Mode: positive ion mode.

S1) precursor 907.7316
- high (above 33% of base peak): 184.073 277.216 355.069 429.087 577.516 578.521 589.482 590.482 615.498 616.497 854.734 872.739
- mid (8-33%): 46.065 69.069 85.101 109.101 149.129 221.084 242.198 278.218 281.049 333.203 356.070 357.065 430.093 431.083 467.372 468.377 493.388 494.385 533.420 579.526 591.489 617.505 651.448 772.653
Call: Fragments with one fitting formula: 109.101 C8H13+, 85.101 C6H13+, 46.065 C2H8N+. Formula: undetermined. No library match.

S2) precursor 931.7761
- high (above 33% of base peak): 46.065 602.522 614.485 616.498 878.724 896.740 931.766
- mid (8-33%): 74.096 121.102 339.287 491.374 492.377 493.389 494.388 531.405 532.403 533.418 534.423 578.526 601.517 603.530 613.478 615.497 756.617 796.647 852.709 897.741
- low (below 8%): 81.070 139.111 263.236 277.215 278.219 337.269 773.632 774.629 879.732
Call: Fragments with one fitting formula: 81.070 C6H9+, 74.096 C4H12N+, 46.065 C2H8N+. Formula: undetermined. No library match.

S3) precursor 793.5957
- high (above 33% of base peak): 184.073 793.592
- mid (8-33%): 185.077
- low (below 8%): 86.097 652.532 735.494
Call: Probably PC O-38:6, C46H82NO7P, as [M+H]+. The selected precursor is its M+1 isotope peak.

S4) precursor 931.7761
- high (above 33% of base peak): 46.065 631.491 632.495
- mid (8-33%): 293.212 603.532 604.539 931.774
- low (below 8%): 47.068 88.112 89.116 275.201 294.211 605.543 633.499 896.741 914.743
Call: Fragments with one fitting formula: 88.112 C5H14N+, 46.065 C2H8N+. Formula: undetermined. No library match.

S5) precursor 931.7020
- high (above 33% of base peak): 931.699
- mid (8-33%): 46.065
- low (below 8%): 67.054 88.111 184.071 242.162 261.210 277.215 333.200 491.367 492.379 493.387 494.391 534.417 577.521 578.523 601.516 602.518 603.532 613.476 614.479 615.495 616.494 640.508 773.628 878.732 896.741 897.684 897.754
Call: Ion formula probably C57H96NaO8+. This ion alone may not settle the call.

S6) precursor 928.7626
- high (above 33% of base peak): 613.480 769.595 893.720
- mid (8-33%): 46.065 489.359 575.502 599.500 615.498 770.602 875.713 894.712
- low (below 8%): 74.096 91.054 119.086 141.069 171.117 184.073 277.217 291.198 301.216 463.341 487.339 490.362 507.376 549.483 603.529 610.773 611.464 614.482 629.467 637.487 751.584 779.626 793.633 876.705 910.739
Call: Ion formula probably C57H102NO8+.
Assigned peaks: 893.720 C57H97O7+ loss of H2O + NH3; 875.713 C57H95O6+ loss of 2 H2O + NH3; 769.595 C48H81O7+; 615.498 C39H67O5+; 613.480 C39H65O5+; 575.502 C37H67O4+; 489.359 C33H47NO2+•; 277.217 C18H29O2+

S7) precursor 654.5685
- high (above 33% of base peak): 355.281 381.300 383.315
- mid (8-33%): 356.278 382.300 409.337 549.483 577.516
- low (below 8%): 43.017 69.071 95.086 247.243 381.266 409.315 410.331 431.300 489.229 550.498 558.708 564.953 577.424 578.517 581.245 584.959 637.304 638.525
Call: Ion formula probably C39H76NO6+. The call may need more than this one scan.

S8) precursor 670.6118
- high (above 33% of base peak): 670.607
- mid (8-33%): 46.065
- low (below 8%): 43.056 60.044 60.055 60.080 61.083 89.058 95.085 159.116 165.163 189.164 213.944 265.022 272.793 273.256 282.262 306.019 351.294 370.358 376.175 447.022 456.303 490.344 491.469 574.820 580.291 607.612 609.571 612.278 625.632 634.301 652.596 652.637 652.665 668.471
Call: Fragments with one fitting formula: 165.163 C12H21+, 95.085 C7H11+, 46.065 C2H8N+. Formula: undetermined. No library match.

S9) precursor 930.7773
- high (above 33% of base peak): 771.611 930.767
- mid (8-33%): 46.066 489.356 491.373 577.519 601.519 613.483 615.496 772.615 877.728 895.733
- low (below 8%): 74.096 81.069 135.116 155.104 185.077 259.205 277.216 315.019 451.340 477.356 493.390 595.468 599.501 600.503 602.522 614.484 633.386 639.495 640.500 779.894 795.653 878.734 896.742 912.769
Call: C57H104NO8+; most likely C57H100O8 as [M+NH4]+. No structure assigned.
Assigned peaks: 930.767 precursor; 877.728 C57H97O6+ loss of 2 H2O + NH3; 771.611 C48H83O7+; 615.496 C39H67O5+; 613.483 C39H65O5+; 601.519 C39H69O4+; 599.501 C39H67O4+; 577.519 C37H69O4+; 491.373 C30H51O5+; 489.356 C30H49O5+

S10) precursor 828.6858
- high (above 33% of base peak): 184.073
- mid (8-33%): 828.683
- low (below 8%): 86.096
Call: C48H95NO7P+; most likely C48H94NO7P as [M+H]+. No structure assigned.
Assigned peaks: 828.683 precursor; 184.073 C5H15NO4P+

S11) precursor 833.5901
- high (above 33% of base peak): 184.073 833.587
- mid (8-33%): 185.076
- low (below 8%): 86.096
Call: Lipid PC 40:7 (C48H82NO8P, [M+H]+); chains and positions are not fixed. The selected precursor is its M+1 isotope peak.

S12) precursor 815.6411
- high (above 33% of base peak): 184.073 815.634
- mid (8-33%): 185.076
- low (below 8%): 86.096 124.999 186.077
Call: Ion formula probably C47H89N2NaO5P+. This ion alone may not settle the call.

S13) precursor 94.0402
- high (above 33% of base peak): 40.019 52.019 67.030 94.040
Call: Ion formula probably C4H4N3+. The call may need more than this one scan.

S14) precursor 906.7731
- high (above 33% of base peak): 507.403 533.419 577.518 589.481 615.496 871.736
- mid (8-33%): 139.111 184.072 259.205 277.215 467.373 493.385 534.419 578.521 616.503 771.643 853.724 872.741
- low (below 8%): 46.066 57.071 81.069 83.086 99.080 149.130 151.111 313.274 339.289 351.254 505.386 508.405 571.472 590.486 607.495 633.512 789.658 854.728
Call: Ion formula probably C55H104NO8+.
Assigned peaks: 871.736 C55H99O7+ loss of H2O + NH3; 853.724 C55H97O6+ loss of 2 H2O + NH3; 616.503 C39H68O5+•; 589.481 C37H65O5+; 577.518 C37H69O4+; 533.419 C33H57O5+; 507.403 C31H55O5+; 467.373 C28H51O5+; 313.274 C19H37O3+; 277.215 C18H29O2+; 259.205 C18H27O+; 184.072 C9H12O4+•; 139.111 C9H15O+; 81.069 C6H9+

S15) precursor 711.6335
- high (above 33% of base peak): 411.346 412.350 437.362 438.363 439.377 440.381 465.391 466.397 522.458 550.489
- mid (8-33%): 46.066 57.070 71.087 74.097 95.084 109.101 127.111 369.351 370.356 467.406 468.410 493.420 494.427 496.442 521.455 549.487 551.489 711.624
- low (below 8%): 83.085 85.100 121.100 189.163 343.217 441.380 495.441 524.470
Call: Fragments with one fitting formula: 109.101 C8H13+, 83.085 C6H11+, 74.097 C4H12N+, 57.070 C4H9+. Formula: undetermined. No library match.

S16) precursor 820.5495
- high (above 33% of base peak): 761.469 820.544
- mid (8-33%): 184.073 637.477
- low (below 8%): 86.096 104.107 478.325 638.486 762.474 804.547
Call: The ion is C44H80NNaO9P+.

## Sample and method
Source: Homo sapiens
Mass spectrometer: 6545 Q-TOF LC/MS
Run details: dose: 50 uL injection
Project: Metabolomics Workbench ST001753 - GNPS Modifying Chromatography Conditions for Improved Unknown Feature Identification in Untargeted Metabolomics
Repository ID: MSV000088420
